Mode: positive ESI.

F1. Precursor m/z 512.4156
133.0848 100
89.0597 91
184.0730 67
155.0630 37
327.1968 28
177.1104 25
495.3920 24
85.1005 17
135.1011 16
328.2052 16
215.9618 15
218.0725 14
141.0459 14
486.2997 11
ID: Small ions: 135.1011 C6H15O3+, 89.0597 C4H9O2+, 85.1005 C6H13+. Possible markers: 89.0597 (polyethylene glycol unit). Eluted at 267 s.

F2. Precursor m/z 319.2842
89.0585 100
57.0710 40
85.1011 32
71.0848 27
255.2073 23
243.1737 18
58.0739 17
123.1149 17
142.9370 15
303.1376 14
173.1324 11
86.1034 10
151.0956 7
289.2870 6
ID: The ion is C18H39O4+. Eluted at 294 s.

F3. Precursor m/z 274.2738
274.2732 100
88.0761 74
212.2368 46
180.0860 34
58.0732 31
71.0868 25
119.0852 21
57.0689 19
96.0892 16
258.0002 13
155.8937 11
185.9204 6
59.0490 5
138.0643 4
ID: The ion is C16H36NO2+. Eluted at 304 s.

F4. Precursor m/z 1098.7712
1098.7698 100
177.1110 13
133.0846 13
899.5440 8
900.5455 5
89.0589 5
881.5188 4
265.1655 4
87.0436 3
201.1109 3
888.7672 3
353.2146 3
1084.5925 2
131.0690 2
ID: Small ions: 89.0589 C4H9O2+, 87.0436 C4H7O2+. Possible markers: 89.0589 (polyethylene glycol unit). Eluted at 279 s.

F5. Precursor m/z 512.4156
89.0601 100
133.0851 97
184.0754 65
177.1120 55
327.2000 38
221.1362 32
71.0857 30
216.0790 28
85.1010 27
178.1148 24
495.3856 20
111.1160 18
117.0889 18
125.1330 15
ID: Small ions: 125.1330 C9H17+, 111.1160 C8H15+, 89.0601 C4H9O2+, 85.1010 C6H13+, 71.0857 C5H11+. Possible markers: 89.0601 (polyethylene glycol unit). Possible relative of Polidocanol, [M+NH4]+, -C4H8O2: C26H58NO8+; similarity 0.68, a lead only. Eluted at 297 s.

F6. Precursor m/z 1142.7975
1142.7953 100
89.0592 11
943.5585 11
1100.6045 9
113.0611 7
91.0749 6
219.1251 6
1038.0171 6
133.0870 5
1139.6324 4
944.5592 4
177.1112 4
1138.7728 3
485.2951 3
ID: Small ions: 91.0749 C4H11O2+, 89.0592 C4H9O2+. Possible markers: 89.0592 (polyethylene glycol unit). Eluted at 275 s.

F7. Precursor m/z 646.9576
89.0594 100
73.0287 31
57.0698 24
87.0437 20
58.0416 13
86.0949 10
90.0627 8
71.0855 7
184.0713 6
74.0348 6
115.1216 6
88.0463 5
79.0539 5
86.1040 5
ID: Small ions: 89.0594 C4H9O2+, 87.0437 C4H7O2+, 79.0539 C6H7+, 73.0287 C3H5O2+, 71.0855 C5H11+, 57.0698 C4H9+. Possible markers: 89.0594 (polyethylene glycol unit). Eluted at 269 s.

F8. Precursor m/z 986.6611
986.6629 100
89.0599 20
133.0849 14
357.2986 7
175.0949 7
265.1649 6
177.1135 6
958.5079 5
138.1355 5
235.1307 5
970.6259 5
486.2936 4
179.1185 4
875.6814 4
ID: Small ions: 89.0599 C4H9O2+. Possible markers: 89.0599 (polyethylene glycol unit). Eluted at 228 s.

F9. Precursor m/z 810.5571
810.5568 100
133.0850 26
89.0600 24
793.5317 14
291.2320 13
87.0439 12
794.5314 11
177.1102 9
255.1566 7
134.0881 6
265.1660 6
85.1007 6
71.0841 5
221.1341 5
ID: Tentative composition C41H80NO14+. Eluted at 240 s.
Peak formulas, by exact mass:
- 810.5568 precursor
- 793.5317 C41H77O14+ (NH3 lost)
- 291.2320 C19H31O2+
- 265.1660 C15H23NO3+•
- 133.0850 C6H13O3+
- 89.0600 C4H9O2+
- 87.0439 C4H7O2+
- 85.1007 C6H13+

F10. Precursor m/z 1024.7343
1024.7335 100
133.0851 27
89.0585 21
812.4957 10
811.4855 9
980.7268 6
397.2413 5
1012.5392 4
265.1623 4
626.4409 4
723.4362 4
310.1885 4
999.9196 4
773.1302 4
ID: Tentative composition C50H106NO19+. This scan alone may not settle the call. Eluted at 330 s.

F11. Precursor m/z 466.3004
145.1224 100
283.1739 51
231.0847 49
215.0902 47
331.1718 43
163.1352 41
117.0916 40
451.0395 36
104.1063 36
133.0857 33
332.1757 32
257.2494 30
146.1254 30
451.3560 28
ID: Small ions: 145.1224 C8H17O2+, 117.0916 C6H13O2+, 104.1063 C5H14NO+. Possible markers: 104.1063 (choline). Eluted at 201 s.

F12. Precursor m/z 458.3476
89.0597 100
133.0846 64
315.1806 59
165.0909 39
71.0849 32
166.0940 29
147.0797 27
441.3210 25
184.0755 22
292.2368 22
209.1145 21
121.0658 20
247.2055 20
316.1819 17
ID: Tentative composition C25H48NO6+. Class: Phenol ethers. Eluted at 267 s.
Peak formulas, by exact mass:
- 441.3210 C25H45O6+ (NH3 lost)
- 315.1806 C16H27O6+
- 247.2055 C17H27O+
- 165.0909 C10H13O2+
- 147.0797 C10H11O+
- 71.0849 C5H11+

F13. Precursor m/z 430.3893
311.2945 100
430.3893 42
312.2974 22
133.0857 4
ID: Tentative composition C25H52NO4+. Eluted at 254 s.
Structure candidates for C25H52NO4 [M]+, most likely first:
- bis(2-hydroxyethyl)-methyl-(2-octadecanoyloxyethyl)azanium, CCCCCCCCCCCCCCCCCC(=O)OCC[N+](C)(CCO)CCO, p=45%
- not listed, p=55%
Peak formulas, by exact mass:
- 430.3893 precursor
- 311.2945 C20H39O2+

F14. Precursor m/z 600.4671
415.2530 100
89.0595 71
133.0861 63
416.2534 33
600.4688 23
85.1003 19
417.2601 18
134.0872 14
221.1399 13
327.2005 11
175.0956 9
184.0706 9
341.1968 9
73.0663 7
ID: Tentatively Polidocanol, CCCCCCCCCCCCOCCOCCOCCOCCOCCOCCOCCOCCOCCO or a related isomer (C30H62O10, [M+NH4]+). Eluted at 215 s.
Structure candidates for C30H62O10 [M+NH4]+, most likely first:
- Polidocanol, CCCCCCCCCCCCOCCOCCOCCOCCOCCOCCOCCOCCOCCO, p=69%
- not listed, p=31%
Peak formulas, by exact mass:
- 600.4688 precursor
- 415.2530 C18H39O10+
- 327.2005 C14H31O8+
- 221.1399 C13H19NO2+•
- 175.0956 C8H15O4+
- 133.0861 C6H13O3+
- 89.0595 C4H9O2+
- 85.1003 C6H13+

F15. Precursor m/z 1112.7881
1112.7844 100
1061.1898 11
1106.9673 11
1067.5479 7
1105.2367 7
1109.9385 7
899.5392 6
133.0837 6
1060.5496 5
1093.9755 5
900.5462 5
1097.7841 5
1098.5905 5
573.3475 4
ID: Tentative composition C54H114NO21+. This scan alone may not settle the call. Eluted at 324 s.

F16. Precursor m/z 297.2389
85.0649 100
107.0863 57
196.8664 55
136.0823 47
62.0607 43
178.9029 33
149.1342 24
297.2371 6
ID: Small ions: 85.0649 C5H9O+, 62.0607 C2H8NO+. Eluted at 298 s.

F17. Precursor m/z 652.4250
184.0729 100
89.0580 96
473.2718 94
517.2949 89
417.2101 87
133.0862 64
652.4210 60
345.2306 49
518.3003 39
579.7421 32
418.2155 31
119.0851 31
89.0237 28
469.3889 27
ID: Small ions: 133.0862 C6H13O3+, 119.0851 C9H11+, 89.0237 C3H5O3+. Possible markers: 133.0862 (polyethylene glycol unit). Eluted at 318 s.

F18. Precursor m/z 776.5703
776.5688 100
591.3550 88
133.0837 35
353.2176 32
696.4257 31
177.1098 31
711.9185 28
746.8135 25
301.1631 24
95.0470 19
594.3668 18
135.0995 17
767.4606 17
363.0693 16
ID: Tentative composition C38H82NO14+. This scan alone may not settle the call. Eluted at 204 s.

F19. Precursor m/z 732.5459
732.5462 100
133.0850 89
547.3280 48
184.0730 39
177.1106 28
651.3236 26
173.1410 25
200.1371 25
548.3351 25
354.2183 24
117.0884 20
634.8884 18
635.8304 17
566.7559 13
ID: No annotation. Eluted at 204 s.

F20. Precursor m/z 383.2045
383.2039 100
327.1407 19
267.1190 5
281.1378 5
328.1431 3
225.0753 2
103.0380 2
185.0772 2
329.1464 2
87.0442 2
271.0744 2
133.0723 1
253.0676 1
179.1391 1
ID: [M+Na]+ of C18H32O7; best candidate, uncertain: Tributyl citrate, CCCCOC(=O)CC(O)(CC(=O)OCCCC)C(=O)OCCCC. Class: Carboxylic acids and derivatives. This scan alone may not settle the call. Eluted at 251 s.
Structure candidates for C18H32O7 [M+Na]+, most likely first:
- Tributyl citrate, CCCCOC(=O)CC(O)(CC(=O)OCCCC)C(=O)OCCCC, p=51%
- C#CCOCCOCCOCCOCCOCCC(=O)OC(C)(C)C, p=6%
- tris(2-methylpropyl) 2-hydroxypropane-1,2,3-tricarboxylate, CC(C)COC(=O)CC(O)(CC(=O)OCC(C)C)C(=O)OCC(C)C, p=3%
- tributan-2-yl 2-hydroxypropane-1,2,3-tricarboxylate, CCC(C)OC(=O)CC(O)(CC(=O)OC(C)CC)C(=O)OC(C)CC, p=3%
- not listed, p=37%
Peak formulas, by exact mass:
- 383.2039 precursor
- 327.1407 C14H24NaO7+ (C4H8 lost)
- 281.1378 C15H21O5+
- 267.1190 C12H20NaO5+
- 253.0676 C10H14NaO6+
- 103.0380 C4H7O3+
- 87.0442 C4H7O2+

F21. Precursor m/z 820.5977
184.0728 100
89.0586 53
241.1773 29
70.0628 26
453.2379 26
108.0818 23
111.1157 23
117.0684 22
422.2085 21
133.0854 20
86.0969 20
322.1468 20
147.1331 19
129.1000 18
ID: Small ions: 86.0969 C5H12N+. Eluted at 206 s.

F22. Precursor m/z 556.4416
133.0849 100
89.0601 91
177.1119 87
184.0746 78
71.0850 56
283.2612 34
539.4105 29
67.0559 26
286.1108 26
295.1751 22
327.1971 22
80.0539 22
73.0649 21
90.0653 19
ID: Small ions: 89.0601 C4H9O2+, 73.0649 C4H9O+, 71.0850 C5H11+. Possible markers: 89.0601 (polyethylene glycol unit). Eluted at 302 s.

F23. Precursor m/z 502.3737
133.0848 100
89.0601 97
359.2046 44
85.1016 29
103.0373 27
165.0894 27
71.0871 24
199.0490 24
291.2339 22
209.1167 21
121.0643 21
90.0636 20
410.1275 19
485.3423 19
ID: C27H52NO7+; most likely C27H48O7 as [M+NH4]+. No structure assigned. Eluted at 266 s.

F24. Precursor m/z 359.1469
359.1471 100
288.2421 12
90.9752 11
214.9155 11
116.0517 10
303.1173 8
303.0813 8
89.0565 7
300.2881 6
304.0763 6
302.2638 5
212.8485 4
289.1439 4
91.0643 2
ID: Tentative composition C18H24NaO6+. This scan alone may not settle the call. Eluted at 245 s.

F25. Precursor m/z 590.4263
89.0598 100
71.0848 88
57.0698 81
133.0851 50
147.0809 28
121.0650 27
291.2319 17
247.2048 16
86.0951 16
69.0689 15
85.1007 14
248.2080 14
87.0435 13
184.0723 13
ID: [M+NH4]+ of C31H56O9; best candidate, uncertain: CCCCCCCCCc1ccc(OCCOCCOCCOCCOCCOCCOCCOCCO)cc1. Eluted at 251 s.
Structure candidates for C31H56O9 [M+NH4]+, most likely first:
- CCCCCCCCCc1ccc(OCCOCCOCCOCCOCCOCCOCCOCCO)cc1, p=63%
- CCCCCCC(C)(C)c1ccc(OCCOCCOCCOCCOCCOCCOCCOCCO)cc1, p=6%
- CCCCCCCCCc1ccccc1OCCOCCOCCOCCOCCOCCOCCOCCO, p=4%
- not listed, p=27%
Peak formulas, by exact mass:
- 291.2319 C19H31O2+
- 247.2048 C17H27O+
- 147.0809 C10H11O+
- 121.0650 C8H9O+
- 87.0435 C4H7O2+
- 85.1007 C6H13+
- 71.0848 C5H11+
- 69.0689 C5H9+
- 57.0698 C4H9+

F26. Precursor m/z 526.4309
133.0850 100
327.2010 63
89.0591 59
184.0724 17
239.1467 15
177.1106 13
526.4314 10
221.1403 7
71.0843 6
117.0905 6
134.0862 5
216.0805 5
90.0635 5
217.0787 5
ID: C27H60NO8+; most likely C27H56O8 as [M+NH4]+. No structure assigned. Class: Organooxygen compounds. Eluted at 320 s.
Structure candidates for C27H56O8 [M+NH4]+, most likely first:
- CCCCCCCCCCCCCOCCOCCOCCOCCOCCOCCOCCO, p=18%
- CCCCCCCCCCCC(C)OCCOCCOCCOCCOCCOCCOCCO (in silico), p=6%
- not listed, p=76%
Peak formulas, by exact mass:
- 526.4314 precursor
- 327.2010 C14H31O8+
- 117.0905 C6H13O2+

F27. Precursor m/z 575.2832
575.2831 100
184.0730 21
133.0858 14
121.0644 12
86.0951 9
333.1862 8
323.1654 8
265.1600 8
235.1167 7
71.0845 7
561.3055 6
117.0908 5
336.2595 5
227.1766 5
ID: Not annotated. Eluted at 301 s.

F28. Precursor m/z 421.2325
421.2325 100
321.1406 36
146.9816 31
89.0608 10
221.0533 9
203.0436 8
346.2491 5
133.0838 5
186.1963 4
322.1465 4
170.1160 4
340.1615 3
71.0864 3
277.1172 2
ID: The ion is C18H39NaO7P+. This scan alone may not settle the call. Eluted at 211 s.

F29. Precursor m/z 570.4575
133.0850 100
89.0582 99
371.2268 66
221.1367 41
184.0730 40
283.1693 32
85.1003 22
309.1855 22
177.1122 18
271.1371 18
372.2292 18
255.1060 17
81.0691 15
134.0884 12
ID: Small ions: 85.1003 C6H13+, 81.0691 C6H9+. Eluted at 319 s.

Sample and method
Organism or sample type: Tunicata
Acquired on: 6545 Q-TOF LC/MS
Preparation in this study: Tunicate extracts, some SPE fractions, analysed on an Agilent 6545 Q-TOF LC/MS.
Method: Agilent 6545 Q-TOF LC/MS
Material: tunicate
Data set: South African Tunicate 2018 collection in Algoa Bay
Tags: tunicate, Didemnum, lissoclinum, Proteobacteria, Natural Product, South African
